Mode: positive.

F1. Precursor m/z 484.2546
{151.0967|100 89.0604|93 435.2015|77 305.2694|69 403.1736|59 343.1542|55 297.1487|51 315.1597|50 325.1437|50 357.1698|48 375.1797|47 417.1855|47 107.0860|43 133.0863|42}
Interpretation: Tentative composition C24H38NO9+. Estimated probability 0.59. It comes off at 9.8 min.
Peak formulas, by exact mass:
  89.0604 C4H9O2+
  107.0860 C8H11+
  133.0863 C6H13O3+
  151.0967 C6H15O4+
  357.1698 C21H25O5+
  435.2015 C23H31O8+ (CH7NO lost)

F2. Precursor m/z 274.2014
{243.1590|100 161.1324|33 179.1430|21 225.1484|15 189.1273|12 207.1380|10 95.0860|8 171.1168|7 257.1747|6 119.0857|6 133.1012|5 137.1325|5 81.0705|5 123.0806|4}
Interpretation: Ion C14H28NO4+, likely [M+NH4]+ of C14H24O4; structure open. It comes off at 9.6 min.

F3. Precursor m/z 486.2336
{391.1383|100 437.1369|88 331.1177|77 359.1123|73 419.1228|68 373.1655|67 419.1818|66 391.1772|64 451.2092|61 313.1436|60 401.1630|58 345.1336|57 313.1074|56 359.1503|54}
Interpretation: Ion C23H36NO10+, likely [M+NH4]+ of C23H32O10; structure open. Much of the strong signal is not assigned to this ion. It comes off at 6.6 min.

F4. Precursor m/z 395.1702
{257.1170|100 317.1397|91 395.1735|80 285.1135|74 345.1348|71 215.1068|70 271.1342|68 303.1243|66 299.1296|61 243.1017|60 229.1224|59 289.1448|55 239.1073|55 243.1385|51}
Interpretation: Ion C20H27O8+, likely [M+H]+ of C20H26O8; structure open. Estimated probability 0.96. It comes off at 7.1 min.
Peak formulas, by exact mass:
  215.1068 C14H15O2+
  229.1224 C15H17O2+
  243.1017 C15H15O3+
  243.1385 C16H19O2+
  271.1342 C17H19O3+
  285.1135 C17H17O4+
  289.1448 C17H21O4+
  299.1296 C18H19O4+ (C2H8O4 lost)
  303.1243 C17H19O5+ (C3H8O3 lost)
  317.1397 C18H21O5+ (C2H6O3 lost)
  345.1348 C19H21O6+ (CH6O2 lost)
  395.1735 C20H27O8+ (precursor)

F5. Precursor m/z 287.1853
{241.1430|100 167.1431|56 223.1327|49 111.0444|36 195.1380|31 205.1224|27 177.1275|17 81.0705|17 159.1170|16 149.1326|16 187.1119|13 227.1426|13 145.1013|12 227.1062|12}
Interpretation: Ion C15H27O5+, likely [M+H]+ of C15H26O5; structure open. Estimated probability 0.87. It comes off at 9.7 min.
Peak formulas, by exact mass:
  81.0705 C6H9+
  111.0444 C6H7O2+
  145.1013 C11H13+
  149.1326 C11H17+
  159.1170 C12H15+
  167.1431 C11H19O+
  177.1275 C12H17O+
  187.1119 C13H15O+
  195.1380 C12H19O2+ (C3H8O3 lost)
  205.1224 C13H17O2+ (C2H10O3 lost)

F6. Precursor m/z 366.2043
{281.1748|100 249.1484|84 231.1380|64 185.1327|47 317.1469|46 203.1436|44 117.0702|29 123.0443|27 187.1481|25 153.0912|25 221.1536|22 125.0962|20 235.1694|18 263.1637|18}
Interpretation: Small ions: 125.0962 C8H13O+, 123.0443 C7H7O2+, 117.0702 C9H9+. It comes off at 10.1 min.

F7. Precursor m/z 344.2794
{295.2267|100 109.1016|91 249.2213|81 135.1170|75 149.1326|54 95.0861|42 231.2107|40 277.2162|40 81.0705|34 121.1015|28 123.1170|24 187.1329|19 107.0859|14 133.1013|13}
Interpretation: Ion C19H38NO4+, likely [M+NH4]+ of C19H34O4; structure open. Estimated probability 0.99. It comes off at 10.3 min.
Peak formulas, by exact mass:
  81.0705 C6H9+
  95.0861 C7H11+
  107.0859 C8H11+
  109.1016 C8H13+
  121.1015 C9H13+
  123.1170 C9H15+
  133.1013 C10H13+
  135.1170 C10H15+
  149.1326 C11H17+
  187.1329 C10H19O3+
  231.2107 C17H27+
  249.2213 C17H29O+ (C2H9NO3 lost)
  277.2162 C18H29O2+ (CH9NO2 lost)

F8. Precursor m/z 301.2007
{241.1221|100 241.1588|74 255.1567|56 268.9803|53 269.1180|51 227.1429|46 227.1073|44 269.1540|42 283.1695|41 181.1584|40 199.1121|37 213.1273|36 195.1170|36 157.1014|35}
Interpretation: Ion formula C16H29O5+; adduct and structure open. A better scan would help confirm this. It comes off at 10.0 min.

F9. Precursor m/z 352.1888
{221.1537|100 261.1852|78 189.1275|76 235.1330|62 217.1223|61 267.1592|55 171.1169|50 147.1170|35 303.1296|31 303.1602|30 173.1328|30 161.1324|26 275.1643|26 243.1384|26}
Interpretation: Small ions: 173.1328 C13H17+, 171.1169 C13H15+, 147.1170 C11H15+. It comes off at 9.9 min.

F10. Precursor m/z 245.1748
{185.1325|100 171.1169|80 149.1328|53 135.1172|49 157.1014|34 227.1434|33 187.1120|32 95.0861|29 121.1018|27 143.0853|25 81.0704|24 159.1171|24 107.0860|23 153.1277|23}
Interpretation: Ion formula C13H25O4+; adduct and structure open. Estimated probability 0.99. It comes off at 10.4 min.
Peak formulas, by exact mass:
  81.0704 C6H9+
  95.0861 C7H11+
  107.0860 C8H11+
  121.1018 C9H13+
  135.1172 C10H15+
  143.0853 C11H11+
  149.1328 C11H17+ (C2H8O4 lost)
  153.1277 C10H17O+ (C3H8O3 lost)
  157.1014 C12H13+ (CH12O4 lost)
  159.1171 C12H15+ (CH10O4 lost)

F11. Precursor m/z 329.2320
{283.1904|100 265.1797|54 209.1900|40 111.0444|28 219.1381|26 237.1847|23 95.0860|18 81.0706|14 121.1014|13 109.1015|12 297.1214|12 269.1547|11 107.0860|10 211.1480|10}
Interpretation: Ion C18H33O5+, likely [M+H]+ of C18H32O5; structure open. Estimated probability 0.85. It comes off at 10.5 min.
Peak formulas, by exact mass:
  81.0706 C6H9+
  95.0860 C7H11+
  107.0860 C8H11+
  109.1015 C8H13+
  111.0444 C6H7O2+
  121.1014 C9H13+
  209.1900 C14H25O+
  211.1480 C16H19+
  283.1904 C16H27O4+ (C2H6O lost)

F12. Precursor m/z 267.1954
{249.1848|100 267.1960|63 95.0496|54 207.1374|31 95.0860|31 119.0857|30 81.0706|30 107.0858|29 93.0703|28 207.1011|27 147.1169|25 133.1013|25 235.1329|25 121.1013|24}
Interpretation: Ion formula C16H27O3+; adduct and structure open. Estimated probability 1.00. It comes off at 9.1 min.
Peak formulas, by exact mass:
  81.0706 C6H9+
  93.0703 C7H9+
  95.0496 C6H7O+
  95.0860 C7H11+
  107.0858 C8H11+
  119.0857 C9H11+
  121.1013 C9H13+
  133.1013 C10H13+
  147.1169 C11H15+
  267.1960 C16H27O3+ (precursor)

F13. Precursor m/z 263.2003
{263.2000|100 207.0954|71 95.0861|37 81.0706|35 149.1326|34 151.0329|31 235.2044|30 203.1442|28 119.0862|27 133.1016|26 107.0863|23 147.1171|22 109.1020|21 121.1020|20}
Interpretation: Ion formula C17H27O2+; adduct and structure open. Estimated probability 0.96. It comes off at 10.5 min.
Peak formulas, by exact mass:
  81.0706 C6H9+
  95.0861 C7H11+
  107.0863 C8H11+
  109.1020 C8H13+
  119.0862 C9H11+
  121.1020 C9H13+
  133.1016 C10H13+
  147.1171 C11H15+
  149.1326 C11H17+
  203.1442 C14H19O+ (C3H8O lost)
  263.2000 C17H27O2+ (precursor)

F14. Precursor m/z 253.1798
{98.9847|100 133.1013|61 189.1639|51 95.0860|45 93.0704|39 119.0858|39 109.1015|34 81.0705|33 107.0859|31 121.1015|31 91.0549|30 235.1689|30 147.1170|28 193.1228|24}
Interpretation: Ion formula C15H25O3+; adduct and structure open. Estimated probability 1.00. It comes off at 9.3 min.
Peak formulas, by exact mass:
  81.0705 C6H9+
  91.0549 C7H7+
  93.0704 C7H9+
  95.0860 C7H11+
  107.0859 C8H11+
  109.1015 C8H13+
  119.0858 C9H11+
  121.1015 C9H13+
  133.1013 C10H13+
  147.1170 C11H15+
  189.1639 C14H21+ (CH2O2 + H2O lost)
  193.1228 C12H17O2+ (C3H8O lost)

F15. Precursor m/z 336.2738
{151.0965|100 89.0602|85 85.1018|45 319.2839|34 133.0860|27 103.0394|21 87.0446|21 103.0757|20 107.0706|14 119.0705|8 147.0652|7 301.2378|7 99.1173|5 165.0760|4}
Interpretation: Ion C17H38NO5+, likely [M+NH4]+ of C17H34O5; structure open. Estimated probability 0.88. It comes off at 10.6 min.
Ranked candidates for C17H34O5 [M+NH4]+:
  2-[2-(2-undecoxyethoxy)ethoxy]acetic acid, CCCCCCCCCCCOCCOCCOCC(=O)O (0.25)
  other (0.75)
Peak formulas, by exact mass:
  85.1018 C6H13+
  87.0446 C4H7O2+
  99.1173 C7H15+
  103.0394 C4H7O3+
  103.0757 C5H11O2+
  107.0706 C4H11O3+
  119.0705 C5H11O3+
  147.0652 C6H11O4+
  151.0965 C6H15O4+
  165.0760 C6H13O5+
  301.2378 C17H33O4+ (H2O + NH3 lost)

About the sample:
Source given for the study: environmental samples
Acquired on: Q Exactive
Preparation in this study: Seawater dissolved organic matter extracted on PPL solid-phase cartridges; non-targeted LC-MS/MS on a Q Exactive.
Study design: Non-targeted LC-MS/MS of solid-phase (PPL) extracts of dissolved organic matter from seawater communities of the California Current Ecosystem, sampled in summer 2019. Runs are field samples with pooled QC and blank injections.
Extract: PPL solid-phase extraction
Material: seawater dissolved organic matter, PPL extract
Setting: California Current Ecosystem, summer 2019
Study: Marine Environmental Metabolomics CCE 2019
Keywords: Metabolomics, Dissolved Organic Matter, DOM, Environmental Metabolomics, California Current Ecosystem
